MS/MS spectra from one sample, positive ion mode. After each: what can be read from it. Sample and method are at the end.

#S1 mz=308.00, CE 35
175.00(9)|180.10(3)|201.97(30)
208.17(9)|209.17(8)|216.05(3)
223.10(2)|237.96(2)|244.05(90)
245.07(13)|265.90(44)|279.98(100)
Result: Reads as inorganic or metal-containing ion. Elutes at 138 s.

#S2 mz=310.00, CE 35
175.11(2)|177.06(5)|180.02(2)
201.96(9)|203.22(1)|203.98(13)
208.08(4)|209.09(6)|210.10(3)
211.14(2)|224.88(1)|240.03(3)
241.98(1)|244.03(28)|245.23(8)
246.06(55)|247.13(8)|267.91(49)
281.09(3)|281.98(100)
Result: Reads as inorganic or metal-containing ion. Elutes at 138 s.

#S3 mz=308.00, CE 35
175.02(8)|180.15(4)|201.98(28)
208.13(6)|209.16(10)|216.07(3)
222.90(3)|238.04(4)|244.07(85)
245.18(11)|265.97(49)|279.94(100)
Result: Reads as inorganic or metal-containing ion. This scan alone may not settle the call. Elutes at 140 s.

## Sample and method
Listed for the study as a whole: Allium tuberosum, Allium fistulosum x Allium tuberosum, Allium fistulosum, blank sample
Acquired on: LTQ-FT (Thermo Fisher Scientific)
Sample metadata: cultivar: Kinumidori; tissue: leaf; organism: Allium tuberosum
Dataset: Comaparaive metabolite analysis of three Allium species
